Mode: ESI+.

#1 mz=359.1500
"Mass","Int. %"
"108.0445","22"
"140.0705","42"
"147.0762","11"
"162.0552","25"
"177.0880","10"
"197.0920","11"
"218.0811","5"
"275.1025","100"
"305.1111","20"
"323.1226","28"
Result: Small ions: 147.0762 C5H11N2O3+, 140.0705 C7H10NO2+, 108.0445 C6H6NO+. Elutes at 0.5 min.

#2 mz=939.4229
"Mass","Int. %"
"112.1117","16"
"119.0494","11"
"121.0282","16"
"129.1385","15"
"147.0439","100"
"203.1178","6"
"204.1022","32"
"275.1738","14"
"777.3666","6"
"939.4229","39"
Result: Small ions: 129.1385 C7H17N2+, 112.1117 C7H14N+. Elutes at 2.1 min.

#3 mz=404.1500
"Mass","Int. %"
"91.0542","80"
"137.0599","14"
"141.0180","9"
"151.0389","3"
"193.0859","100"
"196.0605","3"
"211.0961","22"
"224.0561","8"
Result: Formula candidates: C24H22NO5+ (87% of fragment height). Assuming C24H22NO5+: assigned ions: 224.0561 C10H10NO5+, 211.0961 C11H15O4+, 193.0859 C11H13O3+, 141.0180 C6H5O4+, 137.0599 C8H9O2+, 91.0542 C7H7+. Elutes at 2.3 min.

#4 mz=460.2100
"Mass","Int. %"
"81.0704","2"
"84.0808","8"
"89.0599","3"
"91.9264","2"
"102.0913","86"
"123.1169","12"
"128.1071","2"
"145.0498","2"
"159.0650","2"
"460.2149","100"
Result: Formula candidates: C21H35NO8P+ (87% of fragment height). Assuming C21H35NO8P+: fragment formulas: 123.1169 C9H15+, 102.0913 C5H12NO+, 84.0808 C5H10N+. Elutes at 2.6 min.

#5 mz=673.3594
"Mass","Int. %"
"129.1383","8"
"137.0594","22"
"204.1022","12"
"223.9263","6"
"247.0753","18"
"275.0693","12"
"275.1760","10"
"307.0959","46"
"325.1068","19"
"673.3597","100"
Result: Small ions: 129.1383 C7H17N2+. Elutes at 2.6 min.

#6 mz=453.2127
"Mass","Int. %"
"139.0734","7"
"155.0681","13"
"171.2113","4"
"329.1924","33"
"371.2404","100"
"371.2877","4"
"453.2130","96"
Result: No annotation. Elutes at 2.7 min.

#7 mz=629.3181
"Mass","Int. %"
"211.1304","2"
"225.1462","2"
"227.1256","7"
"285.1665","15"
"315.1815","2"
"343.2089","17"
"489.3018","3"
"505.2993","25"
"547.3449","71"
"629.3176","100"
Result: Formula candidates: C26H56NaO11P2+ (88% of fragment height). Elutes at 2.9 min.

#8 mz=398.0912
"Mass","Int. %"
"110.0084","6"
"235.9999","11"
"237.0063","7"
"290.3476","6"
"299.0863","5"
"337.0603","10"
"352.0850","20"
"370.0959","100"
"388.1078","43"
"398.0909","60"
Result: Precursor loses CO to 370.0959, CH2O2 to 352.0850. Elutes at 3.2 min.

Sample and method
Sample origin: Zea mays, Bacillus subtilis
MS platform: Q-Exactive
Preparation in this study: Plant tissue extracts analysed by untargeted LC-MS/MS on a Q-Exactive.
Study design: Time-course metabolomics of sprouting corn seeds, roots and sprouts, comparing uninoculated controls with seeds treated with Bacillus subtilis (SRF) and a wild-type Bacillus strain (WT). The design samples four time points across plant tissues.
Material: root
Time: time point T1
Dataset: Corn Time Laps II
Repository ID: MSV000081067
